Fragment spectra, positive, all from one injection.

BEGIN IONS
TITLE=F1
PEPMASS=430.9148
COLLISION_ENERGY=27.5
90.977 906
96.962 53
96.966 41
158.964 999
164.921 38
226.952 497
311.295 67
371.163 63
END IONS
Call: Probably not a sample metabolite as such: salt cluster ion, C6H6O12Na7+. Elutes at 14.0 min.

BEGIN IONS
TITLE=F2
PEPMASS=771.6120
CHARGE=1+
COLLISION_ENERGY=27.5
57.071 26 C4H9+
67.055 27 C5H7+
83.086 24 C6H11+
95.086 32 C7H11+
96.964 32
109.102 46 C8H13+
195.100 185 C9H16NaO3+
467.375 22 C28H51O5+
489.356 166 C28H50NaO5+
493.390 26
515.372 171 C30H52NaO5+
577.520 84
599.502 70 C37H68NaO4+ (loss of C9H16O3)
771.612 999 C46H84NaO7+ (precursor)
END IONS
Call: Best ion formula, uncertain: C46H84NaO7+. Elutes at 14.0 min.

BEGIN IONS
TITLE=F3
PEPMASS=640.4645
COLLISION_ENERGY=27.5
83.086 252 C6H11+
89.060 488 C4H9O2+
95.086 165 C7H11+
107.086 173 C8H11+
109.102 118 C8H13+
121.102 244
133.086 553 C6H13O3+
135.117 999
149.117 105
149.133 140
177.112 130 C8H17O4+
191.180 259 C14H23+
239.149 114 C10H23O6+
283.175 102
END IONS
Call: Best ion formula, uncertain: C32H66NO11+. This spectrum alone may not be enough to confirm it. Elutes at 14.0 min.

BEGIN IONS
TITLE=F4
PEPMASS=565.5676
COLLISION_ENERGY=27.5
57.071 38
71.086 37
281.296 233 C18H37N2+
282.280 959 C18H36NO+
299.306 223 C18H39N2O+
309.327 252 C20H41N2+
310.311 999 C20H40NO+
327.337 222 C20H43N2O+
371.163 32
END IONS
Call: [M+H]+ of C36H72N2O2; probably N-[2-(hexadecanoylamino)ethyl]octadecanamide, CCCCCCCCCCCCCCCCCC(=O)NCCNC(=O)CCCCCCCCCCCCCCC or a near isomer. Elutes at 14.0 min.
Possible structures for C36H72N2O2 [M+H]+ (probability): N-[2-(hexadecanoylamino)ethyl]octadecanamide, CCCCCCCCCCCCCCCCCC(=O)NCCNC(=O)CCCCCCCCCCCCCCC: 73%; not listed: 27%

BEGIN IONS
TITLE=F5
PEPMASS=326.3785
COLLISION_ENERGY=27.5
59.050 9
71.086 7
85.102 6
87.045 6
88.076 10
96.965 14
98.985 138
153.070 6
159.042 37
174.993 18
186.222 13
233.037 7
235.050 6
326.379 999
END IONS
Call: Best ion formula, uncertain: C22H48N+. Elutes at 14.0 min.

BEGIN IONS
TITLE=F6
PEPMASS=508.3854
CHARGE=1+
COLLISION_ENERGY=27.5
83.086 166 C6H11+
89.060 510 C4H9O2+
95.086 184 C7H11+
107.086 188 C8H11+
109.102 160 C8H13+
121.102 231
133.086 506 C6H13O3+
135.117 999
149.133 132
151.097 135 C6H15O4+
177.113 143 C8H17O4+
191.180 243 C14H23+
195.123 219 C8H19O5+
239.149 176 C10H23O6+
END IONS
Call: Likely formula C26H50O8 ([M+NH4]+, ion C26H54NO8+). Elutes at 14.0 min.

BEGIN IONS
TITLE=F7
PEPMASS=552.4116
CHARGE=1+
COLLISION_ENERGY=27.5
57.071 197 C4H9+
71.086 157 C5H11+
83.086 195 C6H11+
89.060 555 C4H9O2+
95.086 238 C7H11+
107.086 189 C8H11+
109.102 122 C8H13+
121.102 196
133.086 590 C6H13O3+
135.117 999
191.180 249 C14H23+
195.123 158 C8H19O5+
239.149 189 C10H23O6+
268.300 235 C18H38N+
END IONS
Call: Best ion formula, uncertain: C28H58NO9+. Elutes at 14.0 min.

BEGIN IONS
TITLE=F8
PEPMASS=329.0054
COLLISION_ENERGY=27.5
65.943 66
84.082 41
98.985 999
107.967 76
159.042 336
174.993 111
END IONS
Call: Best ion formula, uncertain: C9H19Cl3O4P+. The selected precursor is its M+2 isotope peak. Elutes at 14.0 min.

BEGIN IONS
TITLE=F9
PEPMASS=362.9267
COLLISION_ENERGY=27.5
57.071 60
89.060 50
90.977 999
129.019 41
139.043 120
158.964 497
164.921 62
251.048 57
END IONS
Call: Probably not a sample metabolite as such: salt cluster ion, C5H5O10Na6+. Elutes at 14.0 min.

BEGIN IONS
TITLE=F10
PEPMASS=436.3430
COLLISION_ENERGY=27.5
57.071 184 C4H9+
71.086 370 C5H11+
81.071 37
89.060 80
96.922 78
96.964 258
113.133 51 C8H17+
133.086 37
149.024 999 C8H5O3+
164.921 229
167.034 248 C8H7O4+
191.071 135 C11H11O3+
209.081 250 C11H13O4+
232.908 266
END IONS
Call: Tentatively Diisononyl phthalate, CC(C)CCCCCCOC(=O)c1ccccc1C(=O)OCCCCCCC(C)C or a related isomer (C26H42O4, [M+NH4]+). Class: Benzene and substituted derivatives. Elutes at 14.0 min.
Possible structures for C26H42O4 [M+NH4]+ (probability): Diisononyl phthalate, CC(C)CCCCCCOC(=O)c1ccccc1C(=O)OCCCCCCC(C)C: 27%; 3-O-pentadecyl 1-O-propyl benzene-1,3-dicarboxylate, CCCCCCCCCCCCCCCOC(=O)c1cccc(C(=O)OCCC)c1: 3%; Dinonyl phthalate, CCCCCCCCCOC(=O)c1ccccc1C(=O)OCCCCCCCCC: 3%; Octyl decyl phthalate, CCCCCCCCCCOC(=O)c1ccccc1C(=O)OCCCCCCCC: 3%; not listed: 64%

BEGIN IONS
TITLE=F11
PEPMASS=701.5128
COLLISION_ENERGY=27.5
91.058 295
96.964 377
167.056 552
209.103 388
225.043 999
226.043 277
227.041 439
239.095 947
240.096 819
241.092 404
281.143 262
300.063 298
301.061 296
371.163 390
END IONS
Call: Best ion formula, uncertain: C41H74KO6+. This ion alone may not settle the call. Much of the strong signal is not assigned to this ion. Elutes at 14.0 min.

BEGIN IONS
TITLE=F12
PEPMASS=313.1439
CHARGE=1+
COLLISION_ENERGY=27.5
57.071 132 C4H9+
59.050 52 C3H7O+
71.086 114 C5H11+
81.071 51 C6H9+
83.086 61 C6H11+
85.102 69 C6H13+
91.055 999 C7H7+
95.086 94 C7H11+
96.963 56
97.102 42 C7H13+
109.102 44 C8H13+
149.024 327 C8H5O3+ (loss of C11H16O)
191.071 44 C11H11O3+ (loss of C8H10O)
209.082 66 C11H13O4+ (loss of C8H8)
END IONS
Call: [M+H]+ of C19H20O4; probably Benzyl butyl phthalate, CCCCOC(=O)c1ccccc1C(=O)OCc1ccccc1 or a near isomer. The spectrum may be mixed. Elutes at 14.0 min.
Possible structures for C19H20O4 [M+H]+ (probability): Benzyl butyl phthalate, CCCCOC(=O)c1ccccc1C(=O)OCc1ccccc1: 88%; not listed: 12%

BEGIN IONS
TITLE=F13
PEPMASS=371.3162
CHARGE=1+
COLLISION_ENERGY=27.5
57.071 263 C4H9+
71.086 332 C5H11+
89.060 109
91.058 205
95.086 86 C7H11+
96.963 91
101.060 439 C5H9O2+
111.045 349 C6H7O2+
129.055 999 C6H9O3+
147.065 919 C6H11O4+
171.102 247 C9H15O3+
189.112 91 C9H17O4+ (loss of C13H26)
231.160 76 C12H23O4+ (loss of C10H20)
268.264 534
END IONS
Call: Tentatively Di(2-ethylhexyl) adipate, CCCCC(CC)COC(=O)CCCCC(=O)OCC(CC)CCCC (C22H42O4, [M+H]+). Class: Fatty Acyls. Elutes at 14.0 min.
Possible structures for C22H42O4 [M+H]+ (probability): Di(2-ethylhexyl) adipate, CCCCC(CC)COC(=O)CCCCC(=O)OCC(CC)CCCC: 67%; Dioctyl adipate, CCCCCCCCOC(=O)CCCCC(=O)OCCCCCCCC: 8%; not listed: 25%

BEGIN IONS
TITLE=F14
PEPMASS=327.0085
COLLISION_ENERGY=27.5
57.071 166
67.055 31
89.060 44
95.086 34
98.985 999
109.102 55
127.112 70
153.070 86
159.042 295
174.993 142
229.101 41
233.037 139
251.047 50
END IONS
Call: Best ion formula, uncertain: C9H19Cl3O4P+. The spectrum may be mixed. Elutes at 14.1 min.

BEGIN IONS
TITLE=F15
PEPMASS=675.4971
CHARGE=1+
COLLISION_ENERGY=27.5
69.071 659 C5H9+
83.086 531 C6H11+
85.102 615 C6H13+
96.963 999
109.102 760 C8H13+
129.055 472 C6H9O3+
131.081 528
147.066 749 C6H11O4+
155.070 549 C8H11O3+
211.133 686 C12H19O3+
212.136 536
215.161 527
216.923 574
486.481 487 C34H62O+•
END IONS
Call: Composition C39H72KO6+; not identified further. Class: Glycerolipids. This ion alone may not settle the call. Elutes at 14.1 min.

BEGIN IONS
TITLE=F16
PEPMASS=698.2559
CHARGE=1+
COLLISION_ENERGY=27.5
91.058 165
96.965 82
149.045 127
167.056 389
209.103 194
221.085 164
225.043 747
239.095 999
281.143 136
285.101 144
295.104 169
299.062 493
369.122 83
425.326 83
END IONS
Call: Reads as siloxane background ion. Elutes at 14.1 min.

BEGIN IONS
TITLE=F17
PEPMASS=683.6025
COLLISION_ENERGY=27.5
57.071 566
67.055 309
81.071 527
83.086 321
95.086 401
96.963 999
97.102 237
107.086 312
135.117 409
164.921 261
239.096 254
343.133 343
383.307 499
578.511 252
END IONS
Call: Fragments with one fitting formula: 107.086 C8H11+, 97.102 C7H13+, 95.086 C7H11+, 83.086 C6H11+, 81.071 C6H9+, 67.055 C5H7+, 57.071 C4H9+. No formula scored well. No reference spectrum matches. Elutes at 14.1 min.

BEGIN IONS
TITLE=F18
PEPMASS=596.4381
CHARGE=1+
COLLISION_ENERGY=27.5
83.086 185 C6H11+
89.060 541 C4H9O2+
95.086 127 C7H11+
107.086 207 C8H11+
109.102 101 C8H13+
121.102 252
133.086 576 C6H13O3+
135.117 999
149.118 112
149.133 158
177.112 129 C8H17O4+
191.180 269 C14H23+
195.123 106 C8H19O5+
239.149 155 C10H23O6+
END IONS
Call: Best ion formula, uncertain: C30H62NO10+. Elutes at 14.1 min.

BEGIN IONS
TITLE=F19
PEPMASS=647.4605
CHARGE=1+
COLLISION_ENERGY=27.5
57.071 95 C4H9+
71.938 20
71.940 44
147.117 67 C11H15+
189.164 37 C14H21+
291.115 52 C16H20O3P+
295.183 48
347.178 126
385.230 33
407.235 28
441.293 157
501.350 23 C31H50O3P+ (loss of C11H14)
591.397 69 C38H56O3P+ (loss of C4H8)
647.460 999 C42H64O3P+ (precursor)
END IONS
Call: Tentatively Irgafos 168, CC(C)(C)c1ccc(OP(Oc2ccc(C(C)(C)C)cc2C(C)(C)C)Oc2ccc(C(C)(C)C)cc2C(C)(C)C)c(C(C)(C)C)c1 (C42H63O3P, [M+H]+). Elutes at 14.1 min.
Possible structures for C42H63O3P [M+H]+ (probability): Irgafos 168, CC(C)(C)c1ccc(OP(Oc2ccc(C(C)(C)C)cc2C(C)(C)C)Oc2ccc(C(C)(C)C)cc2C(C)(C)C)c(C(C)(C)C)c1: 61%; tris(3,5-ditert-butylphenyl) phosphite, CC(C)(C)c1cc(OP(Oc2cc(C(C)(C)C)cc(C(C)(C)C)c2)Oc2cc(C(C)(C)C)cc(C(C)(C)C)c2)cc(C(C)(C)C)c1: 7%; not listed: 32%

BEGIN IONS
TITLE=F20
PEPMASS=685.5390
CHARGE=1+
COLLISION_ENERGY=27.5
71.050 77 C4H7O+
81.071 87 C6H9+
83.086 69 C6H11+
89.060 79
95.086 106 C7H11+
135.117 128
381.301 92
383.316 77 C21H44NaO4+
403.283 77 C23H40NaO4+
407.317 117
429.298 82 C25H42NaO4+
575.505 158
597.487 115 C37H66NaO4+ (loss of C4H8O2)
685.538 999 C41H74NaO6+ (precursor)
END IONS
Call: Best ion formula, uncertain: C41H74NaO6+. Elutes at 14.1 min.

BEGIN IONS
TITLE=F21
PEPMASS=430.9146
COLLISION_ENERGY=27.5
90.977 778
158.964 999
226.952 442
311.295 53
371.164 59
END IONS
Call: Probably not a sample metabolite as such: salt cluster ion, C6H6O12Na7+. Elutes at 14.1 min.

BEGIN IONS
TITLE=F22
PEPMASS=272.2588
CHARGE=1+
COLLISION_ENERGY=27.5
57.071 37 C4H9+
58.066 62 C3H8N+
71.086 35 C5H11+
83.086 7 C6H11+ (loss of C10H23NO2)
85.102 16 C6H13+ (loss of C10H21NO2)
90.056 18 C3H8NO2+ (loss of C13H26)
90.977 28
95.086 14 C7H11+ (loss of C9H23NO2)
96.964 38
104.071 157 C4H10NO2+ (loss of C12H24)
136.007 8
195.138 7
212.165 8
272.259 999 C16H34NO2+ (precursor)
END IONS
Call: Tentatively 2-(Dodecyldimethylammonio)acetate, CCCCCCCCCCCC[N+](C)(C)CC(=O)[O-] or a related isomer (C16H33NO2, [M+H]+). Class: Carboxylic acids and derivatives. Elutes at 14.1 min.
Possible structures for C16H33NO2 [M+H]+ (probability): 2-(Dodecyldimethylammonio)acetate, CCCCCCCCCCCC[N+](C)(C)CC(=O)[O-]: 68%; not listed: 32%

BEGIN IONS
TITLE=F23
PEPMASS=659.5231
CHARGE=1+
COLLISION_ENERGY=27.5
57.071 63 C4H9+
71.050 77 C4H7O+
81.071 61 C6H9+
83.086 64 C6H11+
89.060 98
95.086 82 C7H11+
355.285 71
381.300 171 C21H42NaO4+
383.316 99
403.282 125 C23H40NaO4+
409.333 63 C25H45O4+
549.489 191
571.471 98 C35H64NaO4+ (loss of C4H8O2)
659.523 999 C39H72NaO6+ (precursor)
END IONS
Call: Likely formula C39H72O6 ([M+Na]+, ion C39H72NaO6+). Class: Glycerolipids. Elutes at 14.1 min.

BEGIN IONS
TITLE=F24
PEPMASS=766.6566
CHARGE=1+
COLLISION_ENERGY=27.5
57.071 206 C4H9+
67.055 399 C5H7+
71.086 228 C5H11+
81.071 342 C6H9+
83.086 302 C6H11+
85.102 137 C6H13+
95.086 426 C7H11+
97.102 213 C7H13+
109.102 999 C8H13+
173.118 380 C9H17O3+
265.253 183 C18H33O+
467.374 760 C28H51O5+
493.390 985 C30H53O5+
577.520 669 C37H69O4+ (loss of C9H19NO3)
END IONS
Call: Best ion formula, uncertain: C46H88NO7+. Elutes at 14.2 min.

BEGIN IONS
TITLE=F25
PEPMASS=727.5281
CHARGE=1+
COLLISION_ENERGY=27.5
57.071 318 C4H9+
71.086 361 C5H11+
81.071 291 C6H9+
83.086 287 C6H11+
85.102 333 C6H13+
90.092 189
95.086 703 C7H11+
96.963 999
109.102 365 C8H13+
197.082 473 C10H13O4+
453.359 257 C27H49O5+
454.362 462
578.524 197
659.524 576
END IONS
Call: Composition C43H76KO6+; not identified further. This ion alone may not settle the call. Elutes at 14.2 min.

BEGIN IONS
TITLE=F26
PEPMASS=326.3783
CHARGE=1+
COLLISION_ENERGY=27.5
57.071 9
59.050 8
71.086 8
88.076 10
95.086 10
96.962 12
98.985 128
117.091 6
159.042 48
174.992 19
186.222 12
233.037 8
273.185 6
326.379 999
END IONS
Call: Best ion formula, uncertain: C22H48N+. Elutes at 14.2 min.

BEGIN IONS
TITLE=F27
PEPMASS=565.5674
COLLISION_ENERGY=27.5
71.086 31
95.086 31
96.963 66
109.102 40
281.296 237 C18H37N2+
282.280 999 C18H36NO+
299.306 212
309.327 238
310.311 909 C20H40NO+
327.337 203
371.163 33
END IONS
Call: [M+H]+ of C36H72N2O2; probably N-[2-(hexadecanoylamino)ethyl]octadecanamide, CCCCCCCCCCCCCCCCCC(=O)NCCNC(=O)CCCCCCCCCCCCCCC or a near isomer. Elutes at 14.2 min.
Possible structures for C36H72N2O2 [M+H]+ (probability): N-[2-(hexadecanoylamino)ethyl]octadecanamide, CCCCCCCCCCCCCCCCCC(=O)NCCNC(=O)CCCCCCCCCCCCCCC: 72%; not listed: 28%

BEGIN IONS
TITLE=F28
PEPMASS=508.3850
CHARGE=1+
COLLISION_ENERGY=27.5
83.086 158 C6H11+
89.060 494 C4H9O2+
95.086 204 C7H11+
107.086 140 C8H11+
109.102 155 C8H13+
121.102 238
133.086 556 C6H13O3+
135.117 999
149.117 125
149.133 119
191.180 264 C14H23+
195.123 230 C8H19O5+
239.150 207 C10H23O6+
283.176 154 C12H27O7+
END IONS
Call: Likely formula C26H50O8 ([M+NH4]+, ion C26H54NO8+). Elutes at 14.2 min.

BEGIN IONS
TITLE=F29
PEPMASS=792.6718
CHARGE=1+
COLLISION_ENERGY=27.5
65.941 136
67.055 324 C5H7+
69.071 190 C5H9+
81.071 302 C6H9+
83.086 214 C6H11+
95.086 337 C7H11+
97.102 177 C7H13+
109.102 582 C8H13+
121.102 157
135.117 254
173.118 167 C9H17O3+
265.253 199 C18H33O+
493.390 999 C30H53O5+
603.536 311 C39H71O4+ (loss of C9H19NO3)
END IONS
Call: Best ion formula, uncertain: C48H90NO7+. Elutes at 14.2 min.

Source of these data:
Organism or sample type: Homo sapiens
Mass spectrometer: Thermo Q Exactive Orbitrap
Sample: clinical group: healthy; extract: hexane phase (neutral lipids); material: adipose tissue; sample source: Gluteal WAT; extraction phase: HEX; chromatography: Reversed phase; Thermo Accucore C18 (150 x 2.1mm,2.6um)
Data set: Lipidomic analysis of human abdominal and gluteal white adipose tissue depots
